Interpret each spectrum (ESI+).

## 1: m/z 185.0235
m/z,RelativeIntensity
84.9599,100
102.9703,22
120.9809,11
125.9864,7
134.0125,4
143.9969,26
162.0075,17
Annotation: Likely calcium adduct ion: CaC5H9N2O3+. (p = 0.93). Retention time: 2.2 min.

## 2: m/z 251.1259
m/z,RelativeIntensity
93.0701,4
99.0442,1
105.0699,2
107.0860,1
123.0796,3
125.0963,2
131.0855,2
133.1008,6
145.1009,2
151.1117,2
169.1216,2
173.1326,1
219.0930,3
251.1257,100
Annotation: Likely formula C12H20O4 ([M+Na]+, ion C12H20NaO4+). This ion alone may not settle the call. (p = 0.73). Retention time: 3.2 min.
Peaks:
  251.1257 C12H20NaO4+ precursor
  169.1216 C10H17O2+
  151.1117 C10H15O+
  145.1009 C11H13+
  133.1008 C10H13+
  131.0855 C10H11+
  125.0963 C8H13O+
  123.0796 C8H11O+
  107.0860 C8H11+
  105.0699 C8H9+
  99.0442 C5H7O2+
  93.0701 C7H9+

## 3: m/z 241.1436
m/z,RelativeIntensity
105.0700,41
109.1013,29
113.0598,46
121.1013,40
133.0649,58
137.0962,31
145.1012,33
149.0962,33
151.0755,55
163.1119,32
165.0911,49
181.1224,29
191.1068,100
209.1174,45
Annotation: Likely formula C13H20O4 ([M+H]+, ion C13H21O4+). (p = 0.82). Retention time: 3.7 min.
Peaks:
  209.1174 C12H17O3+
  191.1068 C12H15O2+
  181.1224 C11H17O2+
  165.0911 C10H13O2+
  163.1119 C11H15O+
  151.0755 C9H11O2+
  149.0962 C10H13O+
  145.1012 C11H13+
  137.0962 C9H13O+
  121.1013 C9H13+
  113.0598 C6H9O2+
  109.1013 C8H13+
  105.0700 C8H9+

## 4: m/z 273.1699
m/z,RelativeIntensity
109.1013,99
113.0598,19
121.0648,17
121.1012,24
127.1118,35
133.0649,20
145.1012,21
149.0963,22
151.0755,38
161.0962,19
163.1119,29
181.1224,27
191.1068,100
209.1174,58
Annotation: Tentative composition C14H25O5+. (p = 0.67). Retention time: 3.7 min.
Peaks:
  209.1174 C12H17O3+
  191.1068 C12H15O2+
  181.1224 C11H17O2+
  163.1119 C11H15O+
  161.0962 C11H13O+
  149.0963 C10H13O+
  145.1012 C11H13+
  133.0649 C9H9O+
  127.1118 C8H15O+
  121.1012 C9H13+
  121.0648 C8H9O+
  113.0598 C6H9O2+
  109.1013 C8H13+
Candidates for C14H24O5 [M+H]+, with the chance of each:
  dimethyl 4-oxododecanedioate, COC(=O)CCCCCCCC(=O)CCC(=O)OC (0.07)
  methyl 4-[5-(4-methoxy-4-oxobutyl)oxolan-2-yl]butanoate, COC(=O)CCCC1CCC(CCCC(=O)OC)O1 (0.05)
  other (0.88)

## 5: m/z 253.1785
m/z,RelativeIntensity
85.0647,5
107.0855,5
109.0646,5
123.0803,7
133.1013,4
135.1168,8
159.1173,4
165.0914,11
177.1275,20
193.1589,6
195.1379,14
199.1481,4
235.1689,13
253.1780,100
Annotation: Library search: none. No confident formula. Losses from the precursor: H2O to 235.1689. Fragments with one fitting formula: 135.1168 C10H15+, 133.1013 C10H13+, 107.0855 C8H11+, 85.0647 C5H9O+. Retention time: 3.8 min.

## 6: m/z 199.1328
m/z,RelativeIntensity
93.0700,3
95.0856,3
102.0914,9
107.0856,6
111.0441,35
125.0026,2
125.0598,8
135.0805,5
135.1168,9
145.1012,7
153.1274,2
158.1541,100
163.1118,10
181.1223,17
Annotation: Likely formula C11H18O3 ([M+H]+, ion C11H19O3+). Much of the strong signal is not assigned to this ion. Retention time: 3.8 min.

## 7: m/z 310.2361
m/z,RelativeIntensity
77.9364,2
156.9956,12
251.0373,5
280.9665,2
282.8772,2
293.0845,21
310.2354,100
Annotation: Composition C16H33NNaO3+; not identified further. This ion alone may not settle the call. Retention time: 4.1 min.

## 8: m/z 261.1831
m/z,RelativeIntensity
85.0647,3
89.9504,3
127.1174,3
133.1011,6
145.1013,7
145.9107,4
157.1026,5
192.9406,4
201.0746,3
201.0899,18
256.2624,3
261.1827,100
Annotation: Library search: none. No confident formula. Fragments with one fitting formula: 145.1013 C11H13+, 133.1011 C10H13+, 85.0647 C5H9O+. Retention time: 4.2 min.

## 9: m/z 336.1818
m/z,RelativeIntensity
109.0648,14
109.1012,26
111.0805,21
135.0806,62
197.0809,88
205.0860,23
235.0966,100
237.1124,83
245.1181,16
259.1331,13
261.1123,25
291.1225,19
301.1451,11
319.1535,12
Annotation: Likely formula C18H22O5 ([M+NH4]+, ion C18H26NO5+). (p = 0.86). Retention time: 4.2 min.
Peaks:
  319.1535 C18H23O5+
  301.1451 C18H21O4+
  291.1225 C16H19O5+
  261.1123 C15H17O4+
  259.1331 C16H19O3+
  245.1181 C15H17O3+
  237.1124 C13H17O4+
  235.0966 C13H15O4+
  205.0860 C12H13O3+
  197.0809 C10H13O4+
  135.0806 C9H11O+
  111.0805 C7H11O+
  109.1012 C8H13+
  109.0648 C7H9O+
Candidates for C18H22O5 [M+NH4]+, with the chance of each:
  COc1c(O)c(C)c2c(c1OC)OC(C)(CC=CC(C)=O)C=C2 (in silico) (0.11)
  other (0.89)

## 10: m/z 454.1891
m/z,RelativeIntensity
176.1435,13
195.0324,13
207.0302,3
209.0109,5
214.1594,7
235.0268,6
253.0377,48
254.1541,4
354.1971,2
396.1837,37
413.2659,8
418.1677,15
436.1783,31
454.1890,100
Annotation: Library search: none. Ranked ion formulas (unconfirmed): C25H29ClN3O3+, score 0.13. Losses from the precursor: H2O to 436.1783, 2 H2O to 418.1677. Retention time: 4.5 min.

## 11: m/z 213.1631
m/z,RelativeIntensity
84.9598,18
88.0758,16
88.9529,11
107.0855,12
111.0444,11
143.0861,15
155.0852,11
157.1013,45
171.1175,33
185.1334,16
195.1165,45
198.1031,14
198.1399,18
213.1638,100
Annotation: Tentative composition C16H21+. May be an in-source fragment. (p = 0.66). Retention time: 4.6 min.
Peaks:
  213.1638 C16H21+ precursor
  198.1399 C15H18+•
  185.1334 C14H17+
  171.1175 C13H15+
  157.1013 C12H13+
  155.0852 C12H11+
  143.0861 C11H11+
  107.0855 C8H11+

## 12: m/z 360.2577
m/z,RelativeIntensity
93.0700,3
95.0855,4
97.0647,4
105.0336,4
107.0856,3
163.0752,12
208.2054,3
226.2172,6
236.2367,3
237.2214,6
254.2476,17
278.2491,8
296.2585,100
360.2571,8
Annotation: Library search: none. Ranked ion formulas (unconfirmed): C19H38NO3S+, score 0.89. If right, neutral C19H37NO3S, [M+H]+. Assuming C19H38NO3S+: fragments: 296.2585 C18H34NO2+, 278.2491 C18H32NO+, 254.2476 C16H32NO+, 237.2214 C16H29O+, 226.2172 C14H28NO+, 163.0752 C10H11O2+, 105.0336 C7H5O+. Retention time: 4.8 min.

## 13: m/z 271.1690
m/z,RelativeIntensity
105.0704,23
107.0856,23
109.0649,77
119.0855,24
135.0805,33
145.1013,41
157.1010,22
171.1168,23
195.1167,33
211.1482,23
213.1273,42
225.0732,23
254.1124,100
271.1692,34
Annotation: Composition C18H23O2+; not identified further. (p = 1.00). Retention time: 4.8 min.
Peaks:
  271.1692 C18H23O2+ precursor
  213.1273 C15H17O+
  211.1482 C16H19+
  195.1167 C15H15+
  171.1168 C13H15+
  157.1010 C12H13+
  145.1013 C11H13+
  135.0805 C9H11O+
  119.0855 C9H11+
  109.0649 C7H9O+
  107.0856 C8H11+
  105.0704 C8H9+

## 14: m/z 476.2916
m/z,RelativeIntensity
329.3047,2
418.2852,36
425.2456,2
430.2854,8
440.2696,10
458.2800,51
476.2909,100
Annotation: Tentative composition C29H38N3O3+. (p = 0.71). Retention time: 4.8 min.
Peaks:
  476.2909 C29H38N3O3+ precursor
  458.2800 C29H36N3O2+
  440.2696 C29H34N3O+
  430.2854 C28H36N3O+
  418.2852 C27H36N3O+

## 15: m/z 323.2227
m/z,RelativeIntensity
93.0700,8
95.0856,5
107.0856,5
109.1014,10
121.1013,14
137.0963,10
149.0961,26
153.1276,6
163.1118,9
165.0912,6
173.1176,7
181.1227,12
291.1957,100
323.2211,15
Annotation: A weak lead: FA 18:4;O2 methyl ester, C19H30O4, [M+H]+. (p = 0.55). Retention time: 4.9 min.
Peaks:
  323.2211 C19H31O4+ precursor
  291.1957 C18H27O3+
  181.1227 C11H17O2+
  173.1176 C9H17O3+
  165.0912 C10H13O2+
  163.1118 C11H15O+
  153.1276 C10H17O+
  149.0961 C10H13O+
  137.0963 C9H13O+
  121.1013 C9H13+
  109.1014 C8H13+
  107.0856 C8H11+
  95.0856 C7H11+
  93.0700 C7H9+

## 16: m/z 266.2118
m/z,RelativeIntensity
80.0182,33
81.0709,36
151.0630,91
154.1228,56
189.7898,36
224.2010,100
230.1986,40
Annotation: Tentative composition C16H28NO2+. Retention time: 4.9 min.

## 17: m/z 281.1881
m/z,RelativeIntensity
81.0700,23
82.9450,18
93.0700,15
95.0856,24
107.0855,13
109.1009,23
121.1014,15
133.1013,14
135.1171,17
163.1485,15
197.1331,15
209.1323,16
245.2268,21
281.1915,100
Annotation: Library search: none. Ranked ion formulas (unconfirmed): C13H30O4P+, score 0.26. Fragments with one fitting formula: 163.1485 C12H19+, 135.1171 C10H15+, 133.1013 C10H13+, 121.1014 C9H13+, 109.1009 C8H13+, 107.0855 C8H11+, 95.0856 C7H11+, 93.0700 C7H9+, 81.0700 C6H9+. Retention time: 4.9 min.

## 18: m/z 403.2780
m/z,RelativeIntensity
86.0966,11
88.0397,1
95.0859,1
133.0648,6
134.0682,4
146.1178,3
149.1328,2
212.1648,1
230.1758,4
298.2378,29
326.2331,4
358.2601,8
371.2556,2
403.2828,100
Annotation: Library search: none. No confident formula. Fragments with one fitting formula: 149.1328 C11H17+, 146.1178 C7H16NO2+, 86.0966 C5H12N+. Often a marker: 86.0966 (leucine or isoleucine immonium); isomers are possible. Retention time: 5.0 min.

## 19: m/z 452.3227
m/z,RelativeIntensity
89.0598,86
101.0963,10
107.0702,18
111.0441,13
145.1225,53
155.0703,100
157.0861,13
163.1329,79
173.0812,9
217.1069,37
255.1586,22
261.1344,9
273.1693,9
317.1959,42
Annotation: Likely Bis[2-(2-butoxyethoxy)ethyl] hexandioate, CCCCOCCOCCOC(=O)CCCCC(=O)OCCOCCOCCCC (C22H42O8, [M+NH4]+). (p = 0.70). Retention time: 5.1 min.
Peaks:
  217.1069 C10H17O5+
  173.0812 C8H13O4+
  163.1329 C8H19O3+ (*OCCOCCOCCCC)
  157.0861 C8H13O3+
  155.0703 C8H11O3+
  145.1225 C8H17O2+ (*CCOCCOCCCC)
  111.0441 C6H7O2+
  107.0702 C4H11O3+
  101.0963 C6H13O+ (*CCOCCCC)
  89.0598 C4H9O2+
Candidates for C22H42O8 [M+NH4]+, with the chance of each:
  Bis[2-(2-butoxyethoxy)ethyl] hexandioate, CCCCOCCOCCOC(=O)CCCCC(=O)OCCOCCOCCCC (0.70)
  bis[2-(2-butoxyethoxy)ethyl] 2-propylpropanedioate, CCCCOCCOCCOC(=O)C(CCC)C(=O)OCCOCCOCCCC (0.03)
  other (0.27)

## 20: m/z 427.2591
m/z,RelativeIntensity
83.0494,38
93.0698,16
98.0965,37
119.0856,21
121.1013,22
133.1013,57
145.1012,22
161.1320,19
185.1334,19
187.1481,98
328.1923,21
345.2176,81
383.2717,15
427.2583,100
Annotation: Likely formula C25H34N2O4 ([M+H]+, ion C25H35N2O4+). (p = 0.78). Retention time: 5.2 min.
Peaks:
  427.2583 C25H35N2O4+ precursor
  345.2176 C20H29N2O3+
  328.1923 C20H26NO3+
  187.1481 C14H19+
  185.1334 C14H17+
  161.1320 C12H17+
  145.1012 C11H13+
  133.1013 C10H13+
  121.1013 C9H13+
  119.0856 C9H11+
  98.0965 C6H12N+
  93.0698 C7H9+
  83.0494 C5H7O+

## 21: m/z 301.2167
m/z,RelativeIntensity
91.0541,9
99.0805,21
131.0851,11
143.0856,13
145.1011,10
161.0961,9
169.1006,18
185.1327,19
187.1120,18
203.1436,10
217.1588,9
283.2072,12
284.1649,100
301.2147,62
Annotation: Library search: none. No confident formula. Losses from the precursor: H2O to 283.2072. Fragments with one fitting formula: 169.1006 C13H13+, 145.1011 C11H13+, 143.0856 C11H11+, 131.0851 C10H11+, 99.0805 C6H11O+, 91.0541 C7H7+. Retention time: 5.3 min.

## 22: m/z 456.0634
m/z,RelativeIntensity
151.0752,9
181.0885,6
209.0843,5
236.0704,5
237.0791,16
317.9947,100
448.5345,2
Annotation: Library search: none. Ranked ion formulas (unconfirmed): C25H15NO6P+, score 0.16. Retention time: 5.4 min.

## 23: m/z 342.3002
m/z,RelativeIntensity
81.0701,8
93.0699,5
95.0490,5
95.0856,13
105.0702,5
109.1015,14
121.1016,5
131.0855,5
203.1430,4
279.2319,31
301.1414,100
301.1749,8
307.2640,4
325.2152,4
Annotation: Likely formula C20H36O3 ([M+NH4]+, ion C20H40NO3+). Retention time: 5.5 min.

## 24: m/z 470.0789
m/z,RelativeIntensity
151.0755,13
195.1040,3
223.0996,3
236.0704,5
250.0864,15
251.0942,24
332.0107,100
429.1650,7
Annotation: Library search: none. Ranked ion formulas (unconfirmed): C16H24NO11S2+, score 0.87. Assuming C16H24NO11S2+: fragments: 332.0107 C8H14NO9S2+, 250.0864 C16H12NO2+, 236.0704 C15H10NO2+, 151.0755 C9H11O2+. Retention time: 5.6 min.

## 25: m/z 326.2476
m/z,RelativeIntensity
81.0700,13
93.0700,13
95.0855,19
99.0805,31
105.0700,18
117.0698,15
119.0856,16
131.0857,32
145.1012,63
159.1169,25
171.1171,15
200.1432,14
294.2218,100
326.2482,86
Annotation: Likely formula C22H31NO ([M+H]+, ion C22H32NO+). (p = 0.86). Retention time: 5.7 min.
Peaks:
  326.2482 C22H32NO+ precursor
  294.2218 C21H28N+
  200.1432 C14H18N+
  171.1171 C13H15+
  159.1169 C12H15+
  145.1012 C11H13+
  131.0857 C10H11+
  119.0856 C9H11+
  117.0698 C9H9+
  105.0700 C8H9+
  99.0805 C6H11O+
  95.0855 C7H11+
  93.0700 C7H9+
  81.0700 C6H9+

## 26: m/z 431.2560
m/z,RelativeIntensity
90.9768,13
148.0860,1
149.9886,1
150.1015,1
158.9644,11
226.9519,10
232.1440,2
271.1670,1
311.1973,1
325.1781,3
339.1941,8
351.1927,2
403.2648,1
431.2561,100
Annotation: Composition C27H36NaO3+; not identified further. This ion alone may not settle the call. Retention time: 5.9 min.

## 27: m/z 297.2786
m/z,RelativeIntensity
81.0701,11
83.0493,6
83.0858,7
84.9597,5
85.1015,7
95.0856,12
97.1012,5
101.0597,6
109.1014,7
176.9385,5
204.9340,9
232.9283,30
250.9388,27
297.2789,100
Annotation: Composition C19H37O2+; not identified further. Retention time: 6.0 min.

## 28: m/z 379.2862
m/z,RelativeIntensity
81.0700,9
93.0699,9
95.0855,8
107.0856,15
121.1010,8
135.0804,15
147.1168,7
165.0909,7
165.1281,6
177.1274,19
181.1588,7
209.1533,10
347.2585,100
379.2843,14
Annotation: Likely formula C23H38O4 ([M+H]+, ion C23H39O4+). (p = 0.85). Retention time: 6.2 min.
Peaks:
  379.2843 C23H39O4+ precursor
  347.2585 C22H35O3+
  209.1533 C13H21O2+
  181.1588 C12H21O+
  177.1274 C12H17O+
  165.1281 C11H17O+
  165.0909 C10H13O2+
  147.1168 C11H15+
  135.0804 C9H11O+
  121.1010 C9H13+
  107.0856 C8H11+
  95.0855 C7H11+
  93.0699 C7H9+
  81.0700 C6H9+

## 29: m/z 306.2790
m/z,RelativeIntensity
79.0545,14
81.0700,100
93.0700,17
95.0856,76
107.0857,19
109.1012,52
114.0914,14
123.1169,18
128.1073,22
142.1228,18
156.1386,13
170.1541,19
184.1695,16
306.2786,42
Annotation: Composition C20H36NO+; not identified further. (p = 1.00). Retention time: 6.2 min.
Peaks:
  306.2786 C20H36NO+ precursor
  184.1695 C11H22NO+
  170.1541 C10H20NO+
  156.1386 C9H18NO+
  142.1228 C8H16NO+
  128.1073 C7H14NO+
  123.1169 C9H15+
  114.0914 C6H12NO+
  109.1012 C8H13+
  107.0857 C8H11+
  95.0856 C7H11+
  93.0700 C7H9+
  81.0700 C6H9+
  79.0545 C6H7+

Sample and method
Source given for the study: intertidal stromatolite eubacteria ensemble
Acquired on: Q Exactive
Study design: Stromatolite samples from an intertidal pool were profiled by LC-MS/MS for natural products. Four subsamples (flags) were extracted, and one bulk extract was separated into C18 flash chromatography fractions.
Preparation in this study: Stromatolite extracts and Combiflash C18 fractions analysed by LC-MS/MS on a Q Exactive.
Setting: intertidal pool
Study: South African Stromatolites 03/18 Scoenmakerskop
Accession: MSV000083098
